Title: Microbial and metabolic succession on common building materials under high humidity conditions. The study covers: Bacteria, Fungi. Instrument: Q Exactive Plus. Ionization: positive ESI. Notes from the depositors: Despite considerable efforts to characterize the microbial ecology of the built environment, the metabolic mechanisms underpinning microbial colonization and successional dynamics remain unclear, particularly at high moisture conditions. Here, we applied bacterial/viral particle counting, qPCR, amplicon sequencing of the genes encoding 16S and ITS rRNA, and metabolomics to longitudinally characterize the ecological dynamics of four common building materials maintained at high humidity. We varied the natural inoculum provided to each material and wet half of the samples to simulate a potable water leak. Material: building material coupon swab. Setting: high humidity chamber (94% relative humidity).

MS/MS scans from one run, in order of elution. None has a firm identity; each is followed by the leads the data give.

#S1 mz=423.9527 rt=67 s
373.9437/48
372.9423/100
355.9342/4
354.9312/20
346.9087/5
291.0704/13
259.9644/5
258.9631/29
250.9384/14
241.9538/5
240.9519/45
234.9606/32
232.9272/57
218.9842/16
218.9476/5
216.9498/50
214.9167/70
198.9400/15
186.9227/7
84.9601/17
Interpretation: Likely inorganic or metal-containing ion. Estimated probability 0.80.

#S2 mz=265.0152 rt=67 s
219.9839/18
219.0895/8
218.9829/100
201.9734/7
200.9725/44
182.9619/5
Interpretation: Likely inorganic or metal-containing ion. Estimated probability 0.80.

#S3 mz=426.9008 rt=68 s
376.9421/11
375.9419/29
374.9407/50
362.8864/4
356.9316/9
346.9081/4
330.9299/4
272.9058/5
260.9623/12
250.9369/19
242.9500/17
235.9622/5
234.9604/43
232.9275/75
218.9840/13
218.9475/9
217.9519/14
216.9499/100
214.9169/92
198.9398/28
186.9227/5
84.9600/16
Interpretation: Likely inorganic or metal-containing ion. Estimated probability 0.80.

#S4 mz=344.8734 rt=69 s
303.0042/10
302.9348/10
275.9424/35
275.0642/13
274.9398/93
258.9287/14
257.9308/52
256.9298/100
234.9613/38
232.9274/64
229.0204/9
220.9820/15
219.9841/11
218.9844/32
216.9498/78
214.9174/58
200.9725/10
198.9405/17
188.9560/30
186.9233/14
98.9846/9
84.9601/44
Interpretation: Likely inorganic or metal-containing ion. Estimated probability 0.80.

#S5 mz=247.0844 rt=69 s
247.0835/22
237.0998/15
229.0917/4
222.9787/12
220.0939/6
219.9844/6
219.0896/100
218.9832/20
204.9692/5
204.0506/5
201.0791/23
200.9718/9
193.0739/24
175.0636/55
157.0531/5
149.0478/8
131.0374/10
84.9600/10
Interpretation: Reads as calcium adduct ion (CaC9H19O5+). Estimated probability 0.56.

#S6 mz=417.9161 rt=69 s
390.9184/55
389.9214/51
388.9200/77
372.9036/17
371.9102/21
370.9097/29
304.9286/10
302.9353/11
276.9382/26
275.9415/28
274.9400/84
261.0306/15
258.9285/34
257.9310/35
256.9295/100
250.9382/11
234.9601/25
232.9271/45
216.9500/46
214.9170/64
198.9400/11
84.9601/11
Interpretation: Likely inorganic or metal-containing ion. Estimated probability 0.80.

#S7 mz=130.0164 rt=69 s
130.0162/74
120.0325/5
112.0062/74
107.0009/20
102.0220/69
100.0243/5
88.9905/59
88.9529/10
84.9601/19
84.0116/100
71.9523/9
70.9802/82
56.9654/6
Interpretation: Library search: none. Formula: undetermined. Mass differences fit H2O to 112.0062, CO to 102.0220, C2H7N to 84.9601, CH2O2 to 84.0116.

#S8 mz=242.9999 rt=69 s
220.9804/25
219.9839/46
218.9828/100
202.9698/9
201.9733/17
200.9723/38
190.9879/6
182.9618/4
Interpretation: Likely inorganic or metal-containing ion. Estimated probability 0.80.

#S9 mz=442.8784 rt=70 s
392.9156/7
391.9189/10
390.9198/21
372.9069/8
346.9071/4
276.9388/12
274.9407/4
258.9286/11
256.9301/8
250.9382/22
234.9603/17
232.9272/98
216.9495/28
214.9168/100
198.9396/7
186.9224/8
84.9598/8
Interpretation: Likely inorganic or metal-containing ion. Estimated probability 0.80.

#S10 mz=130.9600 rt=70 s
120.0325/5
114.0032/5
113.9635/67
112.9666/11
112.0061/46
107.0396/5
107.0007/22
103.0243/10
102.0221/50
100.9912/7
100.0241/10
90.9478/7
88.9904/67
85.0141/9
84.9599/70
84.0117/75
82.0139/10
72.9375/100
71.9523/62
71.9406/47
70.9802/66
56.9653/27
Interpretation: Likely inorganic or metal-containing ion. Estimated probability 0.80.

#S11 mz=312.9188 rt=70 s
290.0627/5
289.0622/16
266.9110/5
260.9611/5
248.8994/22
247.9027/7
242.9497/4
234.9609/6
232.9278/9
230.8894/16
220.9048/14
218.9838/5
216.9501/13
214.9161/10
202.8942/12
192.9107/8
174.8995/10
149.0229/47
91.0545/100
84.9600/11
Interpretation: Likely inorganic or metal-containing ion. Estimated probability 0.80.

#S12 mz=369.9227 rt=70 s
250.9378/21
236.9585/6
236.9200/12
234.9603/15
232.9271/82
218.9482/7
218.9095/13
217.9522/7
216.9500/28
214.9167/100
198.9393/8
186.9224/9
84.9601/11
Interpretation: Likely inorganic or metal-containing ion. Estimated probability 0.80.

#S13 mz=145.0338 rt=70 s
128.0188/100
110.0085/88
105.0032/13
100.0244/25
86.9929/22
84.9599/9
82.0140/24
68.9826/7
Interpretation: Reads as magnesium adduct ion (MgC4H9O4+). Estimated probability 0.59.

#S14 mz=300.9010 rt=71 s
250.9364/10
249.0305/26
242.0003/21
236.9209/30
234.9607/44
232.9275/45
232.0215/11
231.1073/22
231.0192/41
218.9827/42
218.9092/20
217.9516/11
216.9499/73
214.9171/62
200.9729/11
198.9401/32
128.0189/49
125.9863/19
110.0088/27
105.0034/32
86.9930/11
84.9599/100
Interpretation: Likely inorganic or metal-containing ion. Estimated probability 0.80.

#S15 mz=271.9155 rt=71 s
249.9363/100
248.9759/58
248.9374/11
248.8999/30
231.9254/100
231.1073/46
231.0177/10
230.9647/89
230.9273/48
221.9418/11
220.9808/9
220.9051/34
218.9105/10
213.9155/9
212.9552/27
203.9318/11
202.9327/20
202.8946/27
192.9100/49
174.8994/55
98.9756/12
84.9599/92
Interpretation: Likely inorganic or metal-containing ion. Estimated probability 0.80.

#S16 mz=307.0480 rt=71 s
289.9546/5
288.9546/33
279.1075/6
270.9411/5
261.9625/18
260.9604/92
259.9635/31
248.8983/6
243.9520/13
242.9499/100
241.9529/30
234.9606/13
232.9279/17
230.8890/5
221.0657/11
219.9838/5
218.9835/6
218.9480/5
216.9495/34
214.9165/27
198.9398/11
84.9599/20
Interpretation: Likely inorganic or metal-containing ion. Estimated probability 0.80.

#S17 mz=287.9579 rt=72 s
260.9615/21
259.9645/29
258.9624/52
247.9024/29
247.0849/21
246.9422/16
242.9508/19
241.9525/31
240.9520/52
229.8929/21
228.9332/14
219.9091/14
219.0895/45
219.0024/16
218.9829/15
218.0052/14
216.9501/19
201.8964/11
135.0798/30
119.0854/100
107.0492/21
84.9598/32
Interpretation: Likely inorganic or metal-containing ion. Estimated probability 0.80.

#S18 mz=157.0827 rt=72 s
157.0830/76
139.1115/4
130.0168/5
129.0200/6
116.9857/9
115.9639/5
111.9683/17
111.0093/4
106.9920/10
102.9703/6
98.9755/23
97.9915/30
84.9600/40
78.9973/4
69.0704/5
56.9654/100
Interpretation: Ion formula probably C6H14NaO3+. This scan alone may not settle the call. Some main peaks are unassigned, so the spectrum may be mixed.

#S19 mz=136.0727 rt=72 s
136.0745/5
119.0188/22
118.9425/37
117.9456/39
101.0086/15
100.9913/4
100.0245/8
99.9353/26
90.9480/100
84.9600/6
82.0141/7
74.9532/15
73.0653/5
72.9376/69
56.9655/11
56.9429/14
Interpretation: The ion is C6H11NNaO+. This ion alone may not settle the call. Some main peaks are unassigned, so the spectrum may be mixed.

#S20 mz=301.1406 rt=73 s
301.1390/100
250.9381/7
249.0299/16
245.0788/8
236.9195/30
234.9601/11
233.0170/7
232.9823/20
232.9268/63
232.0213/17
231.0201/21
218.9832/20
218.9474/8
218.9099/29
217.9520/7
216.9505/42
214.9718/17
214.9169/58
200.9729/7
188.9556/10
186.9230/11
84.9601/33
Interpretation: Ion formula probably C16H22NaO4+. This ion alone may not settle the call. Some main peaks are unassigned, so the spectrum may be mixed.

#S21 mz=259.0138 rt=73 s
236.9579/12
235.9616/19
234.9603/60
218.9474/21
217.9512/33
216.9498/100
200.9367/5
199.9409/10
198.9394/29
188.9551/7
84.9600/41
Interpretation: Likely inorganic or metal-containing ion. Estimated probability 0.80.

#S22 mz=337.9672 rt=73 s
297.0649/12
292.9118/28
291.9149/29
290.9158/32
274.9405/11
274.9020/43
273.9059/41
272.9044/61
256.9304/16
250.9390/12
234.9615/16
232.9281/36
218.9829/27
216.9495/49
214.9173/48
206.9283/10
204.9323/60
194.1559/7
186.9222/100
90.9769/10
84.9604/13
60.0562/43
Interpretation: Likely inorganic or metal-containing ion. Estimated probability 0.80.
